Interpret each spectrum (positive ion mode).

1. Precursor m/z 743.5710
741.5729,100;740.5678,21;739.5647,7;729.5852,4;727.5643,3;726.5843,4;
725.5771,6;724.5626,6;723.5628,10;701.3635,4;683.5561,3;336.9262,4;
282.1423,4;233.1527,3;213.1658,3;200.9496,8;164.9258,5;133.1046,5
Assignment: Best ion formula, uncertain: C39H81N2NaO7P+. A better scan would help confirm this. tR 9.3 min.

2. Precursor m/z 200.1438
200.1434,100 precursor;184.1141,2;175.0642,7;172.1088,8;171.1043,46;170.0964,71 C12H12N+ (C2H6 lost);
168.0831,2;158.0897,3;158.0584,2;157.0909,10;150.9750,3;144.0797,2;
143.0723,6;130.0692,1
Assignment: C14H18N+; most likely C14H17N as [M+H]+. No structure assigned. A better scan would help confirm this. Confidence 0.81. tR 12.5 min.

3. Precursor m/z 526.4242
526.4198,7 precursor;508.4184,4 C34H54NO2+ (H2O lost);272.1997,3;271.1915,18;270.1839,100 C18H24NO+;253.1791,7;
252.1753,43 C18H22N+;225.1465,3;224.1452,10 C16H18N+;223.1361,10;214.1573,7 C15H20N+;214.1192,5;
213.1533,4;209.1134,3;200.1448,6 C14H18N+;199.1372,5;185.1122,5;184.1135,24 C13H14N+
Assignment: Best ion formula, uncertain: C34H56NO3+. Confidence 0.73. tR 9.5 min.

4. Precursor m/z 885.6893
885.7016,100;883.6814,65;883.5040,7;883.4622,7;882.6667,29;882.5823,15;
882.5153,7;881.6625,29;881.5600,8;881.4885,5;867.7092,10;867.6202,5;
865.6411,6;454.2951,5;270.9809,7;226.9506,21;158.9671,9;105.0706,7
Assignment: By mass alone: 105.0706 C8H9+. No confident formula. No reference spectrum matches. tR 10.4 min.

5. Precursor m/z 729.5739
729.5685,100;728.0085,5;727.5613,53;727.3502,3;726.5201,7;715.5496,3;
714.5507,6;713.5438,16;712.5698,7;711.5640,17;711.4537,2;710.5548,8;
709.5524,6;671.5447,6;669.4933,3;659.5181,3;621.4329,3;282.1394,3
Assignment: Losses from the precursor: H2O to 711.5640. Candidate ion formulas, none certain: C44H77N2O6+, score 0.14. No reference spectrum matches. tR 9.3 min.

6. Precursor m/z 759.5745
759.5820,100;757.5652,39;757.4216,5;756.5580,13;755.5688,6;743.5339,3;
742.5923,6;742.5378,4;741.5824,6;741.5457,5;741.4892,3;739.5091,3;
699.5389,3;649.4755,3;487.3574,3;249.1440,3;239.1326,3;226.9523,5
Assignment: Best ion formula, uncertain: C42H81NO8P+. What was isolated is the M+1 isotope of that ion. tR 9.0 min.

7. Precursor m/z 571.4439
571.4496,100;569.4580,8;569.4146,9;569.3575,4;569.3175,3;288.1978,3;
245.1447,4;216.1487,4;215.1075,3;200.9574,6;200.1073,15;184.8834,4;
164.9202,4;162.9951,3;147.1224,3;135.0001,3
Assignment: Best ion formula, uncertain: C35H64KO3+. This ion alone may not settle the call. tR 9.2 min.

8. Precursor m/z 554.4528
551.6355,6;536.4487,4;271.1904,22;270.1837,100 C18H24NO+;253.1718,7;252.1728,41 C18H22N+;
252.1203,4;226.9530,3;224.1407,5;223.1345,7;216.9212,4;214.1636,6;
214.1232,4 C14H16NO+;213.1498,4;199.1304,4;184.1108,26 C13H14N+;171.1025,4 C9H15O3+;158.9590,5
Assignment: Best ion formula, uncertain: C36H60NO3+. A better scan would help confirm this. Confidence 0.78. tR 10.0 min.

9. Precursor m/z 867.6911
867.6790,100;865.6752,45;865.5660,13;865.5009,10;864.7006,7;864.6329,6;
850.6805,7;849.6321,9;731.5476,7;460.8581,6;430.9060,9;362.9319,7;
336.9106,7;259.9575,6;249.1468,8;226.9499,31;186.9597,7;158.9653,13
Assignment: Best ion formula, uncertain: C50H96N2O7P+. This ion alone may not settle the call. tR 10.9 min.

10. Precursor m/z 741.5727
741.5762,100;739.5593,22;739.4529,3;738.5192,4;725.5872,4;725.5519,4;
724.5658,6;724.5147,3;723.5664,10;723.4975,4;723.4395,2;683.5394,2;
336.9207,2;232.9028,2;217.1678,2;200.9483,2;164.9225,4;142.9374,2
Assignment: Losses from the precursor: H2O to 723.5664. No confident formula. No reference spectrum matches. tR 9.4 min.

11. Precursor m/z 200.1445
200.1436,100 precursor;175.0636,5;172.1095,8;171.1045,42;171.0485,2;170.0974,73 C12H12N+ (C2H6 lost);
158.0977,2;158.0616,4;157.0894,11;143.0760,7;119.0764,2
Assignment: C14H18N+; most likely C14H17N as [M+H]+. No structure assigned. Confidence 0.89. tR 10.8 min.

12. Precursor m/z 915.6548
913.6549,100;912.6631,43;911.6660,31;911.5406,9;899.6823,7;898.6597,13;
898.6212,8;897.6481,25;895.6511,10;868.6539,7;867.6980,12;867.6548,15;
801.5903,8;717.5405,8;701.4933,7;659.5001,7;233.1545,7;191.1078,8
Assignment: Losses from the precursor: H2O to 897.6481, HF to 895.6511, CH4S to 867.6548. No confident formula. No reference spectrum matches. tR 9.2 min.

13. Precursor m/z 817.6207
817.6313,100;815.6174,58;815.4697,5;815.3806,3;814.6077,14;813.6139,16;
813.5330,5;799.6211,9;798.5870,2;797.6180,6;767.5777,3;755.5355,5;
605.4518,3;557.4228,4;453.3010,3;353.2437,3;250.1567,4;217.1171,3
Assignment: Best ion formula, uncertain: C45H88N2O8P+. tR 9.2 min.

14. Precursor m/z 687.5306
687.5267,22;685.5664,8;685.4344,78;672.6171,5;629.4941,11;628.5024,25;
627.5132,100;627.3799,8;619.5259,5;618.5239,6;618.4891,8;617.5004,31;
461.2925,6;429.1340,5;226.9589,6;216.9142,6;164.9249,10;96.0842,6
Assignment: Likely inorganic or metal-containing ion. A better scan would help confirm this. Confidence 0.77. tR 10.4 min.

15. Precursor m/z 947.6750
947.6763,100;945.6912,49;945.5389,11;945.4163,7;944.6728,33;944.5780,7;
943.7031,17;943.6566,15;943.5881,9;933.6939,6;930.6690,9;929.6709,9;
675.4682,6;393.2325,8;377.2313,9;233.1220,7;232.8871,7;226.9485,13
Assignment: Best ion formula, uncertain: C55H97KNaO8+. This ion alone may not settle the call. Much of the strong signal is not assigned to this ion. tR 9.4 min.

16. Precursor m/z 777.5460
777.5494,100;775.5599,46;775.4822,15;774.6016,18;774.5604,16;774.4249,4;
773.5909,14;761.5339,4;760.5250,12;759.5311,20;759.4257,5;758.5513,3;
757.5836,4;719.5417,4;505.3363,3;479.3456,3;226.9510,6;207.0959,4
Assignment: Losses from the precursor: NH3 to 760.5250, H2O to 759.5311. No confident formula. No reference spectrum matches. tR 9.2 min.

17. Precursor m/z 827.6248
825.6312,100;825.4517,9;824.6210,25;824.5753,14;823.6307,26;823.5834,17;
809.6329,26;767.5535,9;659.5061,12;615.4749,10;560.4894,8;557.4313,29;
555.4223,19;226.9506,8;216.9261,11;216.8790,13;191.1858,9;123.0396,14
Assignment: Best ion formula, uncertain: C46H88N2O8P+. This ion alone may not settle the call. tR 9.6 min.

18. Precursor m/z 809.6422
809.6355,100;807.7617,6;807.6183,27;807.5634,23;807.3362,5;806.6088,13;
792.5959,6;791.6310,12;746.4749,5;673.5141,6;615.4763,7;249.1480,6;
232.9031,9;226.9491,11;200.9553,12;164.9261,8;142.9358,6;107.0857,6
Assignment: Losses from the precursor: H2O to 791.6310. By mass alone: 107.0857 C8H11+. No confident formula. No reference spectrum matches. tR 10.0 min.

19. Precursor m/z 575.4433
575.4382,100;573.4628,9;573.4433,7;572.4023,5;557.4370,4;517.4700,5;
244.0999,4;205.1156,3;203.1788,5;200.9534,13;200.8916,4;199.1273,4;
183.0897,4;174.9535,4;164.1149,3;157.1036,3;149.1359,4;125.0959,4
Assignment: The ion is C34H64KO4+. This ion alone may not settle the call. tR 9.0 min.

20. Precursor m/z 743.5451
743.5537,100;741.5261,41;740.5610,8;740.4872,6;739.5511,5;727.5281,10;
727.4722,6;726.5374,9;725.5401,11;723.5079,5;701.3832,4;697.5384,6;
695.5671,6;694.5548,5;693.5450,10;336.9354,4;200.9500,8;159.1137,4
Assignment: Best ion formula, uncertain: C41H77NO8P+. What was isolated is the M+1 isotope of that ion. tR 9.0 min.

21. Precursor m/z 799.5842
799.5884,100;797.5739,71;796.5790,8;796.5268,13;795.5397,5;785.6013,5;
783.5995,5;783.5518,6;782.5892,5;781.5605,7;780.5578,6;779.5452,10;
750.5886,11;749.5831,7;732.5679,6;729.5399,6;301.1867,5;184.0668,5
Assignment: Best ion formula, uncertain: C42H85N2NaO8P+. This ion alone may not settle the call. tR 9.0 min.

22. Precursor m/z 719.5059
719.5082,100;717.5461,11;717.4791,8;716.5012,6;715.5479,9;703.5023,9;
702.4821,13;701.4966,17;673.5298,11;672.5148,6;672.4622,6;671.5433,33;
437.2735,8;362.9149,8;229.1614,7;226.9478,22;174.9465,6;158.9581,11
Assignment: Losses from the precursor: NH3 to 702.4821, H2O to 701.4966. No confident formula. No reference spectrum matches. tR 10.2 min.

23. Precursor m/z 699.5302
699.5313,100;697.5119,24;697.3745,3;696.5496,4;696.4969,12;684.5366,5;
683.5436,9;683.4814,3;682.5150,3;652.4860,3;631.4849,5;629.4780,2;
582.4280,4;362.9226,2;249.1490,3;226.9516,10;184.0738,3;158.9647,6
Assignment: Best ion formula, uncertain: C45H72NaO4+. This ion alone may not settle the call. tR 9.1 min.

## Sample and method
Source given for the study: animalia
Instrument: maXis
Preparation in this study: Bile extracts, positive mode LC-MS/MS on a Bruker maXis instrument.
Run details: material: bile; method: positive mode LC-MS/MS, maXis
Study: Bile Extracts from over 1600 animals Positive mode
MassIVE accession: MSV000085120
